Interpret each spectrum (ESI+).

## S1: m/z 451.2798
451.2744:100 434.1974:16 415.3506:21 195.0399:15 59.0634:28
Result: Best ion formula, uncertain: C24H39N2O6+. Eluted at 197 s.

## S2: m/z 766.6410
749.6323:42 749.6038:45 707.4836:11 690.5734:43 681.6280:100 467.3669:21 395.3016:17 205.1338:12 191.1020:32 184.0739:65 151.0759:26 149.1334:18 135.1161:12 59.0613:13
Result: Small ions: 149.1334 C11H17+, 59.0613 C2H7N2+. No confident formula. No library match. Eluted at 566 s.

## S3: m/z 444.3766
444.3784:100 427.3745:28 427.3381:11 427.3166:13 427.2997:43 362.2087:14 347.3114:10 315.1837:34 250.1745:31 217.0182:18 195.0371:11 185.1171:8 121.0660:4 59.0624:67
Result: Small ions: 121.0660 C8H9O+. No confident formula. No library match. Eluted at 834 s.

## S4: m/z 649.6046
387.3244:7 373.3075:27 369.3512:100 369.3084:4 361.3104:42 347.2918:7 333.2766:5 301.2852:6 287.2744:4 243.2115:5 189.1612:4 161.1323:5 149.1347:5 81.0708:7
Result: Small ions: 161.1323 C12H17+, 81.0708 C6H9+. No confident formula. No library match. Eluted at 647 s.

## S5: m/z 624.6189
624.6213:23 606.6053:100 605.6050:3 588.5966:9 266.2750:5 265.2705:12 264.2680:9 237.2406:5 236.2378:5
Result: Composition C40H80NO3+; not identified further. What was isolated is the M+2 isotope of that ion. Eluted at 514 s.

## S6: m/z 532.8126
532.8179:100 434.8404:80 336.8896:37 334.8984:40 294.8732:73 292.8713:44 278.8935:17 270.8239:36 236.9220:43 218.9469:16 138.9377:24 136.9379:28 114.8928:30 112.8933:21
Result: Reads as inorganic or metal-containing ion. Estimated probability 0.80. Eluted at 25 s.

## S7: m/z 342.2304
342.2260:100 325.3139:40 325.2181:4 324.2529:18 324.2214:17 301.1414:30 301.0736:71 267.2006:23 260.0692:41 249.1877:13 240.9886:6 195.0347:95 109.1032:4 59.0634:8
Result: Neutral losses: H2O to 324.2214, C2H5NO2 to 267.2006. No confident formula. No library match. Eluted at 1040 s.

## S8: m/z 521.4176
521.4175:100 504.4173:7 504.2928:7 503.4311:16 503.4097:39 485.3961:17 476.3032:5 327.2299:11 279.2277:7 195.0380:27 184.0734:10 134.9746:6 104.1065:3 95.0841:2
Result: Neutral losses: H2O to 503.4097, 2 H2O to 485.3961. Small ions: 104.1065 C5H14NO+. No confident formula. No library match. Eluted at 142 s.

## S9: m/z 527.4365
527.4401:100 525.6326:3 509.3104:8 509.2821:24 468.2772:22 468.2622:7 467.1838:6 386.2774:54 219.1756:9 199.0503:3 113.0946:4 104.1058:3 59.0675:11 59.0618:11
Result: Small ions: 104.1058 C5H14NO+. No confident formula. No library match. Eluted at 87 s.

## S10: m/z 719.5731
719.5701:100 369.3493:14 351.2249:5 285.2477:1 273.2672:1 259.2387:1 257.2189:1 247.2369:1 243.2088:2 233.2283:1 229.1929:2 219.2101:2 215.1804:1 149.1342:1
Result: A weak lead: CE 22:6, C49H76O2, [M+Na]+. Estimated probability 0.70. Eluted at 634 s.
Annotated peaks: 215.1804 = C16H23+ | 233.2283 = C17H29+ | 719.5701 = precursor

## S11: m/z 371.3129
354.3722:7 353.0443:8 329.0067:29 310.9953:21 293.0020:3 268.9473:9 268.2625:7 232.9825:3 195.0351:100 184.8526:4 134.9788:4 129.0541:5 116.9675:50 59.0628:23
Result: Best ion formula, uncertain: C22H43O4+. This spectrum alone may not be enough to confirm it. Some main peaks are unassigned, so the spectrum may be mixed. Eluted at 798 s.

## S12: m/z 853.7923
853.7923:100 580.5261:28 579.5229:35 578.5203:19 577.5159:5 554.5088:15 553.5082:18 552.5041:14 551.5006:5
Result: Best ion formula, uncertain: C52H105N2O6+. This ion alone may not settle the call. Estimated probability 0.63. Eluted at 637 s.
Annotated peaks: 551.5006 = C35H67O4+ | 577.5159 = C32H69N2O6+ | 580.5261 = C36H70NO4+ | 853.7923 = precursor

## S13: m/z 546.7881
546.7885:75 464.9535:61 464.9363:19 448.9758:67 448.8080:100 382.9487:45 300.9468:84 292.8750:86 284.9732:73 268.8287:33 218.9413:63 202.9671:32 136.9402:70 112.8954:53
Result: Reads as inorganic or metal-containing ion. Estimated probability 0.80. Eluted at 25 s.

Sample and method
Organism: Homo sapiens
Study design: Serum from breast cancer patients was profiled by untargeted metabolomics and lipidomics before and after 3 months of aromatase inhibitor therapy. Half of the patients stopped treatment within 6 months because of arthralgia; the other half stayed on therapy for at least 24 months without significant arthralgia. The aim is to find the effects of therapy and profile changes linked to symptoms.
Run details: treatment: before aromatase inhibitor therapy; clinical group: stopped therapy within 6 months due to arthralgia; time: baseline; method: positive mode; material: serum
Study: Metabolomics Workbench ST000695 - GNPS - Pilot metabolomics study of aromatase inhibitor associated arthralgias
